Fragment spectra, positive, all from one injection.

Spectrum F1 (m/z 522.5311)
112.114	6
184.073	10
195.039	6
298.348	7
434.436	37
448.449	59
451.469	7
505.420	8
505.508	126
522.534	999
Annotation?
Mass differences fit NH3 to 505.508. Candidate ion formulas, none certain: C33H68N3O+, score 0.84. Top candidate: [M+H]+ of C33H67N3O. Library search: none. Elutes at 12.3 min.

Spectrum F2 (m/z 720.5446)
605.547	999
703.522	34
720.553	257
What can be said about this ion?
Ion formula probably C39H77NO8P+. The selected precursor is its M+2 isotope peak. Elutes at 15.8 min.

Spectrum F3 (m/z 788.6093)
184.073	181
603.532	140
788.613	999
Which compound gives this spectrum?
Probably PC 36:1, C44H86NO8P, as [M+H]+. A better scan would help confirm this. Estimated probability 0.80. Elutes at 15.1 min.

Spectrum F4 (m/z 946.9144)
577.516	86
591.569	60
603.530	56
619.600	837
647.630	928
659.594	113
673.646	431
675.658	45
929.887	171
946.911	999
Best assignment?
The ion is C61H120NO5+. A better scan would help confirm this. Elutes at 11.8 min.

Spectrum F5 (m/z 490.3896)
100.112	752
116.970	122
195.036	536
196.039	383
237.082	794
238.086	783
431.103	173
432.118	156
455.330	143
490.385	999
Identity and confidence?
By mass alone: 100.112 C6H14N+. Formula: undetermined. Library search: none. Elutes at 16.5 min.

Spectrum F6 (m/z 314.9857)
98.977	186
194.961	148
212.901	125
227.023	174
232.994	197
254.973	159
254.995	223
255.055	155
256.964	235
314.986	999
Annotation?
Likely inorganic or metal-containing ion. Estimated probability 0.80. Elutes at 17.7 min.

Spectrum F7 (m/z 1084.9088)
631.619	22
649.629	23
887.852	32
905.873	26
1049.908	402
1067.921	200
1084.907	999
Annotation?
The ion is C65H123NNaO9+. This ion alone may not settle the call. Elutes at 10.1 min.

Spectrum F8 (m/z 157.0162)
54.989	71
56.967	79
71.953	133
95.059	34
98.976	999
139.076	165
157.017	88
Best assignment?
Likely inorganic or metal-containing ion. Estimated probability 0.80. Elutes at 19.5 min.

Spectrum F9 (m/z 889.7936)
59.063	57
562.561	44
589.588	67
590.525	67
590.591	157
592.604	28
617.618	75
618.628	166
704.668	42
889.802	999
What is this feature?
Ion formula probably C55H105N2O6+. This ion alone may not settle the call. Estimated probability 0.60. Elutes at 11.8 min.

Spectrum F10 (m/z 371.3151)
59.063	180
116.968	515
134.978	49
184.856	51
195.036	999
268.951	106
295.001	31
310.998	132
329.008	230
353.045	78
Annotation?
Ion formula probably C22H43O4+. This spectrum alone may not be enough to confirm it. Much of the strong signal is not assigned to this ion. Elutes at 13.4 min.

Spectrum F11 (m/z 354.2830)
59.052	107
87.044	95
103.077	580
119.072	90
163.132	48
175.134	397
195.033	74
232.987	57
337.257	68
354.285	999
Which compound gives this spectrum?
Mass differences fit NH3 to 337.257. By mass alone: 163.132 C8H19O3+, 87.044 C4H7O2+. Formula: undetermined. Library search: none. Elutes at 10.8 min.

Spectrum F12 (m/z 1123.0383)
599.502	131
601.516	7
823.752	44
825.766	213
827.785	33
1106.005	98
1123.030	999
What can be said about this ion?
Ion formula probably C73H136NO6+. Elutes at 12.5 min.

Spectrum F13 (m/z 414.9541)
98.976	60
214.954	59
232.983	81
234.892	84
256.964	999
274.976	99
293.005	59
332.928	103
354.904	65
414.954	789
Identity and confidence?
Likely inorganic or metal-containing ion. Estimated probability 0.80. Elutes at 18.6 min.

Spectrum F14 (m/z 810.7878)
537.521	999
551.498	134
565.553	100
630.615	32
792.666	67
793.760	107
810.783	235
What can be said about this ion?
The ion is C51H104NO5+. A better scan would help confirm this. Elutes at 11.0 min.

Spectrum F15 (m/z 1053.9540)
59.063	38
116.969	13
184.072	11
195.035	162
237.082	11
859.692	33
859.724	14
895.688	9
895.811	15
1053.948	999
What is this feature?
Ion formula probably C67H125N2O6+. This ion alone may not settle the call. Elutes at 11.4 min.

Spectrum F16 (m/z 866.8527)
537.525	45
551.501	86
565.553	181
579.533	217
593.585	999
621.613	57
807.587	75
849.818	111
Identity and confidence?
Ion formula probably C55H112NO5+. Elutes at 11.5 min.

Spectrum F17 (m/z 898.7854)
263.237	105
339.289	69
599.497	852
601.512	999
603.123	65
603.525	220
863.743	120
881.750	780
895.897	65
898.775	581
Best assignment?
The ion is C57H104NO6+. A better scan would help confirm this. Elutes at 10.3 min.

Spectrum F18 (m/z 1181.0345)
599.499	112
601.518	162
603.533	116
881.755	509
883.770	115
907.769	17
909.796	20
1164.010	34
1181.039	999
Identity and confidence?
Ion formula probably C75H138NO8+. Class: Glycerolipids. Estimated probability 0.65. Elutes at 11.3 min.

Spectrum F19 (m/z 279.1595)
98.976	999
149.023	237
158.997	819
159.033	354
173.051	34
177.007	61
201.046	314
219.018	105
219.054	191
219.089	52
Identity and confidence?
Likely calcium adduct ion: CaC10H27N2O4+. Estimated probability 0.73. Elutes at 19.7 min.

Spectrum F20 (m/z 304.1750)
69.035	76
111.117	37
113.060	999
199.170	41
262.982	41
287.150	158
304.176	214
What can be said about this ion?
Mass differences fit NH3 to 287.150. Tentatively C=C(C)C(=O)OCCOCCOCCOC(=O)C(=C)C or a related isomer (C14H22O6, [M+NH4]+). Class: Carboxylic acids and derivatives. Estimated probability 0.52. Elutes at 13.3 min.
Possible structures for C14H22O6 [M+NH4]+ (probability): C=C(C)C(=O)OCCOCCOCCOC(=O)C(=C)C, p=47%; something else, p=53%

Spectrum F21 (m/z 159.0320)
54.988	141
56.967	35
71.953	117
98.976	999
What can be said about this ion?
Likely inorganic or metal-containing ion. Estimated probability 0.80. Elutes at 18.6 min.

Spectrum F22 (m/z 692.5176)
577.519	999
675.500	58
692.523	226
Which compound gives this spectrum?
Candidate ion formulas, none certain: C37H75NO8P+, score 0.22. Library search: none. Elutes at 14.4 min.

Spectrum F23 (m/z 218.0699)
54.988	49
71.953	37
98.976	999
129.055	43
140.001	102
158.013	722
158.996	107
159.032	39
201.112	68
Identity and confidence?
Likely calcium adduct ion: CaC7H16NO4+. Estimated probability 0.62. Elutes at 19.4 min.

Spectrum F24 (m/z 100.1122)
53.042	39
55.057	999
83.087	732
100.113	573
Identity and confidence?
Mass differences fit NH3 to 83.087. The ion is C6H14N+. Elutes at 17.6 min.

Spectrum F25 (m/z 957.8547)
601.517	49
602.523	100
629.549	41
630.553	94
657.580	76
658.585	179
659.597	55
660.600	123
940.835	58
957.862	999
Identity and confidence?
Mass differences fit NH3 to 940.835. Ion formula probably C60H113N2O6+. This ion alone may not settle the call. Estimated probability 0.72. Elutes at 10.9 min.

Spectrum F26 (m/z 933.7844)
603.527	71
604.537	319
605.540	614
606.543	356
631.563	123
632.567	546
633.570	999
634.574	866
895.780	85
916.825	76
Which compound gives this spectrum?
Ion formula probably C61H105O6+. Elutes at 10.8 min.

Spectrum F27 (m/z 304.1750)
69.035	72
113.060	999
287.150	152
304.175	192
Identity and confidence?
Mass differences fit NH3 to 287.150. Tentatively C=C(C)C(=O)OCCOCCOCCOC(=O)C(=C)C or a related isomer (C14H22O6, [M+NH4]+). Class: Carboxylic acids and derivatives. Estimated probability 0.52. Elutes at 14.1 min.
Possible structures for C14H22O6 [M+NH4]+ (probability): C=C(C)C(=O)OCCOCCOCCOC(=O)C(=C)C, p=47%; something else, p=53%

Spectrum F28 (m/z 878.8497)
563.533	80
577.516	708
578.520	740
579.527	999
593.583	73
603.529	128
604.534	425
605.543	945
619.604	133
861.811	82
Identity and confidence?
Ion formula probably C56H112NO5+. Elutes at 11.4 min.

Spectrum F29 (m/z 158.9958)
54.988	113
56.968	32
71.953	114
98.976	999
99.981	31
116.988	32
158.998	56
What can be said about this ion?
Likely inorganic or metal-containing ion. Estimated probability 0.80. Elutes at 17.7 min.

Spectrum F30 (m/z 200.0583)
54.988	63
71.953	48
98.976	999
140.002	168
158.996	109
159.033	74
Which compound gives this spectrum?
Likely calcium adduct ion: CaC7H14NO3+. Estimated probability 0.58. Elutes at 19.9 min.

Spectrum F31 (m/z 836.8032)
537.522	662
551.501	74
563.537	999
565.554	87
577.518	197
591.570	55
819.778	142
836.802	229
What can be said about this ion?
Mass differences fit NH3 to 819.778. The ion is C53H106NO5+. Elutes at 11.0 min.

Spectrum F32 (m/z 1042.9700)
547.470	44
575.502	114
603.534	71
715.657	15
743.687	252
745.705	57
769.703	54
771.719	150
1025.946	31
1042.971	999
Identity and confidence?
Mass differences fit NH3 to 1025.946. The ion is C67H128NO6+. Class: Glycerolipids. Estimated probability 0.99. Elutes at 11.9 min.

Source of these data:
Sample origin: Mus musculus
Study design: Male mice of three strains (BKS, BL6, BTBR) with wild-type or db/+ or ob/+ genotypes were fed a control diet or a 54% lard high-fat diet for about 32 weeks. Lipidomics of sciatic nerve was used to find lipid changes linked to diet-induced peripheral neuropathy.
Strain: BKS (C57BLKS/J)
Method: QTOF positive mode
Treatment: control diet
Genotype: db/+ heterozygote
Time: 36 weeks of age
Material: sciatic nerve
Data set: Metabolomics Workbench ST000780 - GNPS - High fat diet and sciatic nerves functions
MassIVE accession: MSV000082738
